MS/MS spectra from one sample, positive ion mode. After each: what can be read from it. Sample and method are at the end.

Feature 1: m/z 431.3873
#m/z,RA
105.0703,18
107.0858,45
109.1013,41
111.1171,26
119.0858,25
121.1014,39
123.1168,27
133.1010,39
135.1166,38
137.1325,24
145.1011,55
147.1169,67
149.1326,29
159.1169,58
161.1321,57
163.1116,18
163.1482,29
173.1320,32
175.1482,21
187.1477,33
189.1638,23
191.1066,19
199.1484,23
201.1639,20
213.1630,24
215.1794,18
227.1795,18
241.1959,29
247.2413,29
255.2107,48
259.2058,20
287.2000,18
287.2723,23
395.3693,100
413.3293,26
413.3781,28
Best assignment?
Low-mass fragments fit 173.1320 C13H17+, 163.1482 C12H19+, 163.1116 C11H15O+, 161.1321 C12H17+, 159.1169 C12H15+, 149.1326 C11H17+, 147.1169 C11H15+, 145.1011 C11H13+, 137.1325 C10H17+, 135.1166 C10H15+, 133.1010 C10H13+, 123.1168 C9H15+, 119.0858 C9H11+, 111.1171 C8H15+, 109.1013 C8H13+, 107.0858 C8H11+, 105.0703 C8H9+. No formula scored well. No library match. Observed at 6.6 min.

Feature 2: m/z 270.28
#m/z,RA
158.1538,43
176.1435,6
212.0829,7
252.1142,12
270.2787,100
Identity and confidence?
Low-mass fragments fit 158.1538 C9H20NO+. No formula scored well. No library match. Observed at 6.6 min.

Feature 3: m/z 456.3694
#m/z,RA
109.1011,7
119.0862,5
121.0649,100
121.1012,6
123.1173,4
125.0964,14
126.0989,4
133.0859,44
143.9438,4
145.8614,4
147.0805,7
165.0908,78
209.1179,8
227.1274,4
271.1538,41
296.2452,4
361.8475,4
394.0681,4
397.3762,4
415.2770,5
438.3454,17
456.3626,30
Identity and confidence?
Low-mass fragments fit 133.0859 C6H13O3+, 125.0964 C8H13O+, 121.0649 C8H9O+, 109.1011 C8H13+. Possible markers: 133.0859 (polyethylene glycol unit). No formula scored well. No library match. Observed at 6.6 min.

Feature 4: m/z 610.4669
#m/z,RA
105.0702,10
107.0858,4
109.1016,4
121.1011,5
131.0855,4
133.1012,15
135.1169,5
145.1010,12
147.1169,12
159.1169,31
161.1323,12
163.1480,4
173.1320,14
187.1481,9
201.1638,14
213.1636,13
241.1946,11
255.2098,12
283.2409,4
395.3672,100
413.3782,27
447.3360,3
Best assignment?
Low-mass fragments fit 173.1320 C13H17+, 161.1323 C12H17+, 159.1169 C12H15+, 147.1169 C11H15+, 145.1010 C11H13+, 133.1012 C10H13+, 105.0702 C8H9+. No formula scored well. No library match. Observed at 6.6 min.

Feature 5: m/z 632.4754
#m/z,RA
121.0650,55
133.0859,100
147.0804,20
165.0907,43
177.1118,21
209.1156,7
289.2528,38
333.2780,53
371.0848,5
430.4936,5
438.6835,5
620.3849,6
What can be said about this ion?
Low-mass fragments fit 133.0859 C6H13O3+, 121.0650 C8H9O+. Possible markers: 133.0859 (polyethylene glycol unit). No formula scored well. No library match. Observed at 6.5 min.

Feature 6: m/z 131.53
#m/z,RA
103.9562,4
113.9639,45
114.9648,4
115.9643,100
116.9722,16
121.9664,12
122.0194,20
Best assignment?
Reads as inorganic or metal-containing ion. (p = 0.80). Observed at 6.5 min.

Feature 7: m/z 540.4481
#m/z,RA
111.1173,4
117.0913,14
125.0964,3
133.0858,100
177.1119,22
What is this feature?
Low-mass fragments fit 133.0858 C6H13O3+, 117.0913 C6H13O2+. Possible markers: 133.0858 (polyethylene glycol unit). No formula scored well. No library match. Observed at 6.6 min.

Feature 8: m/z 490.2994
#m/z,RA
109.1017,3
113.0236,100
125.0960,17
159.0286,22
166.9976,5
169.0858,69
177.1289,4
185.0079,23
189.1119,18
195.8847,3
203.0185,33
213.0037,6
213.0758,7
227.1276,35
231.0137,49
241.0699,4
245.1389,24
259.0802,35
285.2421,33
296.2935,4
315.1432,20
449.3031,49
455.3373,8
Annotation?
Low-mass fragments fit 125.0960 C8H13O+, 113.0236 C5H5O3+. No formula scored well. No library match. Observed at 6.6 min.

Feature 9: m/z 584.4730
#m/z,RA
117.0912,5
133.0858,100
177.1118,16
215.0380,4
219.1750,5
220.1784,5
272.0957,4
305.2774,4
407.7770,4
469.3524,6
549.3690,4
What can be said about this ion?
Low-mass fragments fit 133.0858 C6H13O3+, 117.0912 C6H13O2+. Possible markers: 133.0858 (polyethylene glycol unit). No formula scored well. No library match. Observed at 6.6 min.

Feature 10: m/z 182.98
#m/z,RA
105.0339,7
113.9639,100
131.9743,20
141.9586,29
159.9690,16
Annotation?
Reads as inorganic or metal-containing ion. (p = 0.80). Observed at 6.6 min.

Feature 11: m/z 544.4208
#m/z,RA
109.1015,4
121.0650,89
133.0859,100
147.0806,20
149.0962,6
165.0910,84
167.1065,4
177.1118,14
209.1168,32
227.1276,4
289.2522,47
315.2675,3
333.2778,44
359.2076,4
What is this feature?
Low-mass fragments fit 149.0962 C10H13O+, 133.0859 C6H13O3+, 121.0650 C8H9O+. Possible markers: 133.0859 (polyethylene glycol unit). No formula scored well. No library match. Observed at 6.5 min.

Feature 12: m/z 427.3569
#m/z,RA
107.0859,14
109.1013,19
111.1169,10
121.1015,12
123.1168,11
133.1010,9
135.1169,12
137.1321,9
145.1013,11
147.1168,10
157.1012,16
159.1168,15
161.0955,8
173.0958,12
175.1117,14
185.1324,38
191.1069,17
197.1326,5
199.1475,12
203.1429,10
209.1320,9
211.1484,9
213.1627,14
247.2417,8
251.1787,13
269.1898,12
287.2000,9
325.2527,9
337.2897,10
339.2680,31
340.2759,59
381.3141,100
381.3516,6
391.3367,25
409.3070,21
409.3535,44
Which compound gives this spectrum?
Low-mass fragments fit 159.1168 C12H15+, 157.1012 C12H13+, 147.1168 C11H15+, 145.1013 C11H13+, 137.1321 C10H17+, 135.1169 C10H15+, 133.1010 C10H13+, 123.1168 C9H15+, 111.1169 C8H15+, 109.1013 C8H13+, 107.0859 C8H11+. No formula scored well. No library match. Observed at 6.6 min.

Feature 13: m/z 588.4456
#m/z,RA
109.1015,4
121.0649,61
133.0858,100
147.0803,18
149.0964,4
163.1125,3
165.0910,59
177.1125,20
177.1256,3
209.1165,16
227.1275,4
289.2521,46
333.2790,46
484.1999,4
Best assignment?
Low-mass fragments fit 133.0858 C6H13O3+, 121.0649 C8H9O+. Possible markers: 133.0858 (polyethylene glycol unit). No formula scored well. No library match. Observed at 6.5 min.

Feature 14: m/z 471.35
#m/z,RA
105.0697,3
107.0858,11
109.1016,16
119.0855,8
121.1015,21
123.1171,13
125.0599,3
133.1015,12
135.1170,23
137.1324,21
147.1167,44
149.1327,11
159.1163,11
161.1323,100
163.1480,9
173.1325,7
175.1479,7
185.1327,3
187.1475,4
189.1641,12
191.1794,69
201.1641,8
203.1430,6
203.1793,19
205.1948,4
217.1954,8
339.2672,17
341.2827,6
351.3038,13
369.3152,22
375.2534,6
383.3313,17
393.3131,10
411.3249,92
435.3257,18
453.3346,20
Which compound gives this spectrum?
Low-mass fragments fit 173.1325 C13H17+, 163.1480 C12H19+, 161.1323 C12H17+, 159.1163 C12H15+, 149.1327 C11H17+, 147.1167 C11H15+, 137.1324 C10H17+, 135.1170 C10H15+, 133.1015 C10H13+, 123.1171 C9H15+, 119.0855 C9H11+, 109.1016 C8H13+, 107.0858 C8H11+. No formula scored well. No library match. Observed at 6.5 min.

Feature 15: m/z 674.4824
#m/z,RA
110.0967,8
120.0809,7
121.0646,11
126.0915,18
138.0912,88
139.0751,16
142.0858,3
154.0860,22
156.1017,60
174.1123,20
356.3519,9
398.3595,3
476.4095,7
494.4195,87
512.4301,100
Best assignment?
Low-mass fragments fit 156.1017 C8H14NO2+, 154.0860 C8H12NO2+, 138.0912 C8H12NO+, 126.0915 C7H12NO+, 121.0646 C8H9O+, 120.0809 C8H10N+, 110.0967 C7H12N+. No formula scored well. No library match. Observed at 6.6 min.

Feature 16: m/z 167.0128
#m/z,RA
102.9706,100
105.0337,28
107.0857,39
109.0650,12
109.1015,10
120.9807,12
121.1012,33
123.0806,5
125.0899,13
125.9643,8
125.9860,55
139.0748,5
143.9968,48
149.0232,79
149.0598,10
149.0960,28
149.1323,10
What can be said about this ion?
Reads as metal adduct ion. (p = 0.58). Observed at 6.5 min.

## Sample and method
Organisms in the study include: Homo sapiens, Felis catus
Instrument: qExactive
Study design: Swab samples from skin, mouth, stool, fermented foods and household surfaces were collected from people who ferment foods at home, to study the chemical ecology of home food fermentation. Samples were analysed by untargeted LC-MS/MS within 48 hours of collection.
This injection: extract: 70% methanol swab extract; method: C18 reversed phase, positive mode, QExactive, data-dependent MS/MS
Study: Fermentation Festival Samples GNPS
